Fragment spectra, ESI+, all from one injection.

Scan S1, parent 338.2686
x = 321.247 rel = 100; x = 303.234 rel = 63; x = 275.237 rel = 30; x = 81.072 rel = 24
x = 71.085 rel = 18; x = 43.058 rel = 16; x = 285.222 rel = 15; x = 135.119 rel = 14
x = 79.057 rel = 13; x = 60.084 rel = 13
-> Neutral losses: H2O + NH3 to 303.234. The ion is C20H36NO3+. A better scan would help confirm this. Some main peaks are unassigned, so the spectrum may be mixed. Retention time: 6.6 min.

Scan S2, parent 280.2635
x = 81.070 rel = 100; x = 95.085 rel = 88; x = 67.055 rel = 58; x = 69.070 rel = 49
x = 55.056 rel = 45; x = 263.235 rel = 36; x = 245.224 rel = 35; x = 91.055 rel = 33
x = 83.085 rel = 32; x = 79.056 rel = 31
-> Tentatively the lipid FA 18:2 amide (C18H33NO, [M+H]+). Confidence 0.65. Retention time: 6.6 min.

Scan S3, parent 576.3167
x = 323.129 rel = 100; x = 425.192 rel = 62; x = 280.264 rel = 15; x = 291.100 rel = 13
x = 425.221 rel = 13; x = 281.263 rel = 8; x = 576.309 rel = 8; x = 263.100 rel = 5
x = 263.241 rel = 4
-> Best ion formula, uncertain: C31H46NO9+. Some main peaks are unassigned, so the spectrum may be mixed. Retention time: 6.6 min.

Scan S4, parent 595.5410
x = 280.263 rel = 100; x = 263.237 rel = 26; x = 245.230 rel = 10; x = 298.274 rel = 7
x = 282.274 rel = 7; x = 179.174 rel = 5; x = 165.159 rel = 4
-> Best ion formula, uncertain: C36H71N2O4+. Confidence 0.65. Retention time: 6.6 min.

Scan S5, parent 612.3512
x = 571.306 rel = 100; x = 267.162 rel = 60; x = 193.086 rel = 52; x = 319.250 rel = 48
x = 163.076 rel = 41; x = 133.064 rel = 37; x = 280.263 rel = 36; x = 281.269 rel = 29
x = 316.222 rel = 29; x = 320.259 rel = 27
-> No formula scored well. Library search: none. Retention time: 6.6 min.

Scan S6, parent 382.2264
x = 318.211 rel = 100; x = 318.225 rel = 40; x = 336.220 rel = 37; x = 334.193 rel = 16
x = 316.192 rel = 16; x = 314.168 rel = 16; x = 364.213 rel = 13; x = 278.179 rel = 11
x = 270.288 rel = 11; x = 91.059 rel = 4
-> Neutral losses: CH2O2 to 336.220, CH2O2 + H2O to 318.211. Candidate ion formulas, none certain: C17H36NO6S+, score 0.25. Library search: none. Retention time: 6.7 min.

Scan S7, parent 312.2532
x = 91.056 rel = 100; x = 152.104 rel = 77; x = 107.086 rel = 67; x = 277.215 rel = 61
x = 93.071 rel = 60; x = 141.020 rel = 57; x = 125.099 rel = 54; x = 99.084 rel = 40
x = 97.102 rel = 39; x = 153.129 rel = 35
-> Neutral losses: H2O + NH3 to 277.215. Assigned ions: 277.215 C18H29O2+, 107.086 C8H11+, 93.071 C7H9+. Best ion formula, uncertain: C18H34NO3+. Retention time: 6.7 min.

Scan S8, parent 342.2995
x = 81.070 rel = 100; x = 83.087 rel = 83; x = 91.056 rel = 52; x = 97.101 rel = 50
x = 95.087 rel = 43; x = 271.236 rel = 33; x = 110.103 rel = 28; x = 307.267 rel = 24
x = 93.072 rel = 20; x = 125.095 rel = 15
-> Fragments: 97.101 C7H13+, 81.070 C6H9+. The ion is C20H40NO3+. Retention time: 6.7 min.

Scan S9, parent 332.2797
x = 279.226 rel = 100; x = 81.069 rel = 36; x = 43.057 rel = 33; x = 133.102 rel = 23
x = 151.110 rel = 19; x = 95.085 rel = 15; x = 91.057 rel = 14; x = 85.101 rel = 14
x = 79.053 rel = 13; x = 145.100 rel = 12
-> By mass alone: 85.101 C6H13+. No formula scored well. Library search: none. Retention time: 6.7 min.

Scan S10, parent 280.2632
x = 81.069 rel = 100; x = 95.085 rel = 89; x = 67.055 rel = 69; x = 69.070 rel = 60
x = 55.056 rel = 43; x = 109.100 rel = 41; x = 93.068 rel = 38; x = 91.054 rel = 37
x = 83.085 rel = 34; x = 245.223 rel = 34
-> Tentatively the lipid FA 18:2 amide (C18H33NO, [M+H]+). Confidence 0.65. Retention time: 6.7 min.

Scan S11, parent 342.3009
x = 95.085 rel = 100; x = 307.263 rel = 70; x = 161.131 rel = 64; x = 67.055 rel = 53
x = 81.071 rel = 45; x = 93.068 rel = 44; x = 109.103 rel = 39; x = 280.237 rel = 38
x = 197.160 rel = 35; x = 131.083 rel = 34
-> Neutral losses: H2O + NH3 to 307.263. Best ion formula, uncertain: C20H40NO3+. Confidence 0.61. Retention time: 6.8 min.

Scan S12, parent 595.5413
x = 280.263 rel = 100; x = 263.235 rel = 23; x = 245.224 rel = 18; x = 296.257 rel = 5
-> Best ion formula, uncertain: C36H71N2O4+. Confidence 0.65. Retention time: 6.8 min.

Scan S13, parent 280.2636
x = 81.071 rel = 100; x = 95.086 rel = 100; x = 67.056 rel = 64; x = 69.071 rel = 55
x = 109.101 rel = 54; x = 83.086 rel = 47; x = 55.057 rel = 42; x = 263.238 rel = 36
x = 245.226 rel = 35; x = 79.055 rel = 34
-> Neutral losses: NH3 to 263.238, H2O + NH3 to 245.226. Fragment formulas: 109.101 C8H13+, 95.086 C7H11+, 81.071 C6H9+, 69.071 C5H9+. Tentatively the lipid FA 18:2 amide (C18H33NO, [M+H]+). Confidence 0.66. Retention time: 6.8 min.

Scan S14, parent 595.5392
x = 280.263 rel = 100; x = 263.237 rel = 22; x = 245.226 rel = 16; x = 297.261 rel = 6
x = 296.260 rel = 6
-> Assigned ions: 296.260 C18H34NO2+, 280.263 C18H34NO+, 263.237 C18H31O+, 245.226 C18H29+. Best ion formula, uncertain: C36H71N2O4+. Confidence 0.65. Retention time: 6.8 min.

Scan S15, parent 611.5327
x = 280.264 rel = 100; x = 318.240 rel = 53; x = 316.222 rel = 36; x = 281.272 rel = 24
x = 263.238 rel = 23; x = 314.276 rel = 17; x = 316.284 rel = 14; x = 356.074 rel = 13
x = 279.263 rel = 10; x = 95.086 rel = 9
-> By mass alone: 95.086 C7H11+. No formula scored well. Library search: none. Retention time: 6.8 min.

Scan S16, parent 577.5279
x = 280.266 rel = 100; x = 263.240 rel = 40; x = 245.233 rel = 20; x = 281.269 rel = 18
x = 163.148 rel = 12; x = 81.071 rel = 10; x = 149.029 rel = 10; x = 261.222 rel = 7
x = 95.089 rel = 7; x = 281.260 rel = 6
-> Fragments: 280.266 C18H34NO+, 163.148 C12H19+, 81.071 C6H9+. Best ion formula, uncertain: C36H69N2O3+. Confidence 0.65. Retention time: 6.9 min.

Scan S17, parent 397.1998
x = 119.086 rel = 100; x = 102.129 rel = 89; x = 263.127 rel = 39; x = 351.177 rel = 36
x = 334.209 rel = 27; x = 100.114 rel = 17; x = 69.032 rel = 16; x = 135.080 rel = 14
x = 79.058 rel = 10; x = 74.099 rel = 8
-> Best ion formula, uncertain: C24H29O5+. A better scan would help confirm this. Some main peaks are unassigned, so the spectrum may be mixed. Retention time: 6.9 min.

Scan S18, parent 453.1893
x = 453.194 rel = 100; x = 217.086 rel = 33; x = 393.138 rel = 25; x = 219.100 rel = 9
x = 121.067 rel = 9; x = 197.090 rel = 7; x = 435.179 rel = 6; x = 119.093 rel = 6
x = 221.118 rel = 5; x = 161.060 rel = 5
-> Neutral losses: H2O to 435.179. Best ion formula, uncertain: C26H29O7+. A better scan would help confirm this. Confidence 0.81. Retention time: 6.9 min.

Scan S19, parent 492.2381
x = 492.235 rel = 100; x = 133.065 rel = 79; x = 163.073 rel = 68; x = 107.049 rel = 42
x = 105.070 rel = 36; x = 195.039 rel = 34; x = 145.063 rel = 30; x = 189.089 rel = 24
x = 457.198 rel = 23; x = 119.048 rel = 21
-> C29H34NO6+; most likely C29H30O6 as [M+NH4]+. No structure assigned. Confidence 0.94. Retention time: 6.9 min.
Ranked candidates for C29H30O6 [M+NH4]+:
c1ccc(OCC2CO2)c(Cc2cccc(Cc3ccccc3OCC3CO3)c2OCC2CO2)c1 0.09
CC(c1ccc(OCC2CO2)cc1)(c1ccc(OCC2CO2)cc1)c1ccc(OCC2CO2)cc1 0.06
c1cc(OCC2CO2)ccc1Cc1ccc(Cc2ccc(OCC3CO3)cc2)c(OCC2CO2)c1 0.04
other 0.81

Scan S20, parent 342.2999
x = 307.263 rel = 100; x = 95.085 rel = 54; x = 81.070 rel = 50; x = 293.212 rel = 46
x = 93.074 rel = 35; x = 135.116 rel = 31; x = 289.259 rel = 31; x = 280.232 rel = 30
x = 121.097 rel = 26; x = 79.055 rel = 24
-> Neutral losses: H2O + NH3 to 307.263. Best ion formula, uncertain: C20H40NO3+. Confidence 0.85. Retention time: 7.0 min.

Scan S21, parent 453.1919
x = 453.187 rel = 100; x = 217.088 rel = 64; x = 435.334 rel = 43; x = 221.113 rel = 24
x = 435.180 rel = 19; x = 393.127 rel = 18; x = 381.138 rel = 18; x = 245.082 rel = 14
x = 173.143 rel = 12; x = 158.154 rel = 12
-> Neutral losses: H2O to 435.180. Best ion formula, uncertain: C26H29O7+. A better scan would help confirm this. Retention time: 7.0 min.

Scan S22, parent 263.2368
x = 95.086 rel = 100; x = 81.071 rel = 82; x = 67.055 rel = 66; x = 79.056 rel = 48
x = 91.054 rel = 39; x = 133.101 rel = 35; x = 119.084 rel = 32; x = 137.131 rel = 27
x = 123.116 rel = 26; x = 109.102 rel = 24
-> The ion is C18H31O+. Class: Fatty Acyls. Confidence 1.00. Retention time: 7.0 min.

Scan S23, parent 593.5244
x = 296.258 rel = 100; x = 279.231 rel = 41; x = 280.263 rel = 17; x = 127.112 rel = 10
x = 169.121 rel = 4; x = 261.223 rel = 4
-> Candidate ion formulas, none certain: C36H69N2O4+, score 0.44. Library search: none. Retention time: 7.0 min.

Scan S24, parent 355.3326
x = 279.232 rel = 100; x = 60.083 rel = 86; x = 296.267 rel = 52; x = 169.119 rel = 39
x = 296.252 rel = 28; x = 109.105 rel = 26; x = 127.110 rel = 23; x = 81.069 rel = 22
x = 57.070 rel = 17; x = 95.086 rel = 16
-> Main product ions: 95.086 C7H11+, 81.069 C6H9+, 57.070 C4H9+. Best ion formula, uncertain: C21H43N2O2+. Some main peaks are unassigned, so the spectrum may be mixed. Retention time: 7.0 min.

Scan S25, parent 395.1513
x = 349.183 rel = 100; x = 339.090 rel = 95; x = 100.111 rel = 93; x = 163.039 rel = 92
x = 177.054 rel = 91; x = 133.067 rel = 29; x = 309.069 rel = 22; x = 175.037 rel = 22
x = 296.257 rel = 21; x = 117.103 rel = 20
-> Neutral losses: C4H8 to 339.090. Best ion formula, uncertain: C23H23O6+. Retention time: 7.0 min.

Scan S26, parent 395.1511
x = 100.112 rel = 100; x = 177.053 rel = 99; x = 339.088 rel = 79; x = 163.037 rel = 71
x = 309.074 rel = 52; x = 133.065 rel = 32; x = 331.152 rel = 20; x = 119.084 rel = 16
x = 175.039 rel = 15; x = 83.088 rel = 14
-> Neutral losses: C4H8 to 339.088. Best ion formula, uncertain: C23H23O6+. Retention time: 7.0 min.

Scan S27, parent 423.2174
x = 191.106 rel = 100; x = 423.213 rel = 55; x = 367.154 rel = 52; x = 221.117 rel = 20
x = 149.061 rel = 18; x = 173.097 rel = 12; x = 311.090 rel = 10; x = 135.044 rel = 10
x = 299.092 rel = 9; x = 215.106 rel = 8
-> Neutral losses: C4H8 to 367.154. Tentatively 1-Methoxyficifolinol, COc1c(CC=C(C)C)c(O)cc2c1C1Oc3cc(O)c(CC=C(C)C)cc3C1CO2 or a related isomer (C26H30O5, [M+H]+). Class: Isoflavonoids. Confidence 0.51. Retention time: 7.0 min.
Ranked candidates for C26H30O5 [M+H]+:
1-Methoxyficifolinol, COc1c(CC=C(C)C)c(O)cc2c1C1Oc3cc(O)c(CC=C(C)C)cc3C1CO2 0.16
COc1c2c(cc(O)c1CC=C(C)C)OCC(c1ccc(O)c(CC=C(C)C)c1O)=C2 0.05
other 0.79

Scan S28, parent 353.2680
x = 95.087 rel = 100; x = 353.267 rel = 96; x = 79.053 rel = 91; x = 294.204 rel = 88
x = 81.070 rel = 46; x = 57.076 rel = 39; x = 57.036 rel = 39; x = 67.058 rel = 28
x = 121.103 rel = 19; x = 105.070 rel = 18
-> Best ion formula, uncertain: C21H37O4+. Confidence 0.79. Retention time: 7.1 min.

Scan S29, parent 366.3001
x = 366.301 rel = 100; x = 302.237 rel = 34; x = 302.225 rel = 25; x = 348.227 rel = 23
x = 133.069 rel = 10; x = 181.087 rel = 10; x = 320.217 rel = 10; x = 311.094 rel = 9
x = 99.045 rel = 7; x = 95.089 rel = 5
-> The ion is C20H41NNaO3+. This ion alone may not settle the call. Retention time: 7.1 min.

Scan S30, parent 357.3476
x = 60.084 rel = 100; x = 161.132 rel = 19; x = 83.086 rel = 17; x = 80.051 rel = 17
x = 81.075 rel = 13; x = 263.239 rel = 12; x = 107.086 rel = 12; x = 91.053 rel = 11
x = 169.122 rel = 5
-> Best ion formula, uncertain: C21H45N2O2+. A better scan would help confirm this. Some main peaks are unassigned, so the spectrum may be mixed. Retention time: 7.1 min.

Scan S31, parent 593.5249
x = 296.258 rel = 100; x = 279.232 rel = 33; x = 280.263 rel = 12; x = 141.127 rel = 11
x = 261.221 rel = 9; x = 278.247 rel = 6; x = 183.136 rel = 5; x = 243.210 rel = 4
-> Candidate ion formulas, none certain: C36H69N2O4+, score 0.39. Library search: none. Retention time: 7.1 min.

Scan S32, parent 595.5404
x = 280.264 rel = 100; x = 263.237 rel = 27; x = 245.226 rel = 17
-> Best ion formula, uncertain: C36H71N2O4+. Confidence 0.65. Retention time: 7.1 min.

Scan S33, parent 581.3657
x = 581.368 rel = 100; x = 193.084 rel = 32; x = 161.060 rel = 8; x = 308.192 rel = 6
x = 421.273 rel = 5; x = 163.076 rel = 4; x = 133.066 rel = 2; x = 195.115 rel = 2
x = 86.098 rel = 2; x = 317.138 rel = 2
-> C30H54NaO9+; most likely C30H54O9 as [M+Na]+. No structure assigned. This ion alone may not settle the call. Confidence 0.90. Retention time: 7.2 min.

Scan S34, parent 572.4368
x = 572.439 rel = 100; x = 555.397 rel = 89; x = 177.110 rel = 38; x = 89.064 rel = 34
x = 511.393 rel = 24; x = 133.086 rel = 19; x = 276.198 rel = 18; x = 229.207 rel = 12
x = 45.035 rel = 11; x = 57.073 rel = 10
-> Best ion formula, uncertain: C28H62NO10+. Retention time: 7.2 min.

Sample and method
Acquired on: TripleTOF 5600
This injection: run type: pooled QC; method: positive mode, TripleTOF 5600
Dataset: Nitrogen deposition soil samples
Tags: untargeted soil metabolomics
Repository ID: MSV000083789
